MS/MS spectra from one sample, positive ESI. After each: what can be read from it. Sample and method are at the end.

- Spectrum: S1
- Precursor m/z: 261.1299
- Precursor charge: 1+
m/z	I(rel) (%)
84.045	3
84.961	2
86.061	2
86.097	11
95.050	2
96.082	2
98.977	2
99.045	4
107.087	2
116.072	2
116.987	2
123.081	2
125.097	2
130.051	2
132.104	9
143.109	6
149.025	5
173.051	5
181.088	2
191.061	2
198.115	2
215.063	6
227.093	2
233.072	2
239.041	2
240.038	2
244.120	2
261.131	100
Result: Unassigned. Eluted at 1.2 min.

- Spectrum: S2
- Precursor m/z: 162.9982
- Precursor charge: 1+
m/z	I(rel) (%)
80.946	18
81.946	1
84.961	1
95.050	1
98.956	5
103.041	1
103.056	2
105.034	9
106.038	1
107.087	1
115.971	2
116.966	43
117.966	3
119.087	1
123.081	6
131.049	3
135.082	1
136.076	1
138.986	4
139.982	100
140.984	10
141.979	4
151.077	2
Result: Reads as inorganic or metal-containing ion. Eluted at 1.2 min.

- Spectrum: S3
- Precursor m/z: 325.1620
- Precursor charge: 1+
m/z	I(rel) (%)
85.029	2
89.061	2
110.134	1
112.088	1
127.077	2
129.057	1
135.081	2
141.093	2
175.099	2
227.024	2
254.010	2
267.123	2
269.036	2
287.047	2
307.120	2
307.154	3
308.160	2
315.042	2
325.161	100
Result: Best ion formula, uncertain: C15H26NaO6+. The call may need more than this one scan. Eluted at 1.2 min.

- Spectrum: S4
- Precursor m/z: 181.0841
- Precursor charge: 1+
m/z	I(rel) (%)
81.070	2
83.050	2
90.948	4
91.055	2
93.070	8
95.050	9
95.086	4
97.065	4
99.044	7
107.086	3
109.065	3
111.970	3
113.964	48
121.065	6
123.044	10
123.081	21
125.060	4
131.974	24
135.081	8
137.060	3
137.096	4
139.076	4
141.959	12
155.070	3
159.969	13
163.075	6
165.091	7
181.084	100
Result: The ion is C8H14NaO3+. Another ion of the same compound would help confirm this. Eluted at 1.2 min.

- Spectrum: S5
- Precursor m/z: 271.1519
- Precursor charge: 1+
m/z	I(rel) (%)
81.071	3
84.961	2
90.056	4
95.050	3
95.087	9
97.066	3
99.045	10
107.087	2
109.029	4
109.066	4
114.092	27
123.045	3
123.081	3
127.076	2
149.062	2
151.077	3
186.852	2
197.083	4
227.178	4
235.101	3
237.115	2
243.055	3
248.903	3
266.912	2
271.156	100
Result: By mass alone: 114.092 C6H12NO+. Eluted at 1.3 min.

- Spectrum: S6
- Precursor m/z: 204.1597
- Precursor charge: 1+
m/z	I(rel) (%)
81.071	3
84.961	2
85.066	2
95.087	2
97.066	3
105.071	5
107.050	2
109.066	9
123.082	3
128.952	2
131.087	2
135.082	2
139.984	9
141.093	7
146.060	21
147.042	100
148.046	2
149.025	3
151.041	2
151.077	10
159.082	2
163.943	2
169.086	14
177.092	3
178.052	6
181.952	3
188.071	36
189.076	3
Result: Best ion formula, uncertain: C10H22NO3+. The call may need more than this one scan. Some main peaks are unassigned, so the spectrum may be mixed. Eluted at 1.3 min.

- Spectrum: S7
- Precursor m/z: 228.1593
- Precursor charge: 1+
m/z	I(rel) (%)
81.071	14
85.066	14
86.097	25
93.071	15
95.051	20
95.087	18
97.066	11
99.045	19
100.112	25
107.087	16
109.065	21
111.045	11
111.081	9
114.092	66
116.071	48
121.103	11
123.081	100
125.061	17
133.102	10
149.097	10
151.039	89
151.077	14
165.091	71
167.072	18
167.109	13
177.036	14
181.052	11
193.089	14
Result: Likely formula C12H21NO3 ([M+H]+, ion C12H22NO3+). This scan alone may not settle the call. Eluted at 1.3 min.

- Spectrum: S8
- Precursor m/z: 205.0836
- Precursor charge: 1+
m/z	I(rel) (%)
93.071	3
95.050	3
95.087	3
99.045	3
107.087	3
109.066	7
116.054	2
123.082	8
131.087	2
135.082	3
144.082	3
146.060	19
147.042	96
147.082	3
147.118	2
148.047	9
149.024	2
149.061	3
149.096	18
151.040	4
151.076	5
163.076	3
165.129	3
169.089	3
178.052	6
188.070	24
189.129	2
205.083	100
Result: Likely formula C10H14O3 ([M+Na]+, ion C10H14NaO3+). Another ion of the same compound would help confirm this. Eluted at 1.3 min.

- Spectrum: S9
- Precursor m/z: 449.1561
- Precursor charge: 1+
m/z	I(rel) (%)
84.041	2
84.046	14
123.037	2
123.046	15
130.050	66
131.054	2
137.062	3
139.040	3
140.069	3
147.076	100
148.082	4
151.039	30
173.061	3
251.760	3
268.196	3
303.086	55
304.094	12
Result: Likely formula C21H24N2O9 ([M+H]+, ion C21H25N2O9+). Eluted at 1.3 min.
Candidates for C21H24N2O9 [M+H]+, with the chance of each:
  NC(=O)CCC(NCc1c(O)cc(O)c2c1OC(c1ccc(O)c(O)c1)C(O)C2)C(=O)O (in silico) (15%)
  something else (85%)

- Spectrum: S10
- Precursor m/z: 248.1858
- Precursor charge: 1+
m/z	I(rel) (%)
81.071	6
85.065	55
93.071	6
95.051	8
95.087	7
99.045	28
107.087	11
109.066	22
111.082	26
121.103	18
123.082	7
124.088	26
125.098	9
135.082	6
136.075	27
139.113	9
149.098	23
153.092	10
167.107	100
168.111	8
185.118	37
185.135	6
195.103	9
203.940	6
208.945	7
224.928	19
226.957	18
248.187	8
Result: Best ion formula, uncertain: C12H26NO4+. Eluted at 1.3 min.

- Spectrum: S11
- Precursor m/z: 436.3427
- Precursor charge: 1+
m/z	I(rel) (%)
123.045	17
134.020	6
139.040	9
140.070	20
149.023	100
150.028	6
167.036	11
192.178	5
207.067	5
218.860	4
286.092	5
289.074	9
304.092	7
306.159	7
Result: Best ion formula, uncertain: C26H46NO4+. This scan alone may not settle the call. Eluted at 1.4 min.

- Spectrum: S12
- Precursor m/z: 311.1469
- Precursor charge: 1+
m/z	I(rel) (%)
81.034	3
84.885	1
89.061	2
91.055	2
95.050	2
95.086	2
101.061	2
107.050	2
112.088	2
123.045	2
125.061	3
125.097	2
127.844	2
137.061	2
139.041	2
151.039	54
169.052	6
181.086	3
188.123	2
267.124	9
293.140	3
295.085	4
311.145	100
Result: Best ion formula, uncertain: C14H24NaO6+. The call may need more than this one scan. Eluted at 1.4 min.

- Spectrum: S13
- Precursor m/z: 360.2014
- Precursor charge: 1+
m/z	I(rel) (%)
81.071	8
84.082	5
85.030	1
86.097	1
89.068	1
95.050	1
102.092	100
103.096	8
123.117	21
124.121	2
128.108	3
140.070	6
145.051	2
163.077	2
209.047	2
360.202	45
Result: Best ion formula, uncertain: C17H30NO7+. The call may need more than this one scan. Eluted at 1.4 min.

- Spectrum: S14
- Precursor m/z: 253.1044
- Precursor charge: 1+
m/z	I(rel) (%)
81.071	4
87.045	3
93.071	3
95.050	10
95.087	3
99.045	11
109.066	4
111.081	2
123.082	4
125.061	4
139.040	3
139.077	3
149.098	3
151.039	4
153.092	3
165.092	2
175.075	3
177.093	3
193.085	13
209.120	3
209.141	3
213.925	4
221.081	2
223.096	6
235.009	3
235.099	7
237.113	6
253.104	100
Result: Best ion formula, uncertain: C11H18NaO5+. This scan alone may not settle the call. Eluted at 1.4 min.

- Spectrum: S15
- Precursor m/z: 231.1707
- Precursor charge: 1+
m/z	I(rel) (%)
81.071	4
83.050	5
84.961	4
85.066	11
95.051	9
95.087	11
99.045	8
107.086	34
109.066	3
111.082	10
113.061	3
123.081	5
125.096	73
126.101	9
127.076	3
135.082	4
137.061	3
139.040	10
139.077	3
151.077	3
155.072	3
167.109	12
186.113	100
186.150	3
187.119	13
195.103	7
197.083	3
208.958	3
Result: Likely formula C11H22N2O3 ([M+H]+, ion C11H23N2O3+). This scan alone may not settle the call. Eluted at 1.4 min.

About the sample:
Source: Homo sapiens
Instrument: Q Exactive
Preparation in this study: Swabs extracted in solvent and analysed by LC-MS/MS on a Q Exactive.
Material: skin swab
Area: left
Study: MS Group 3 through 3
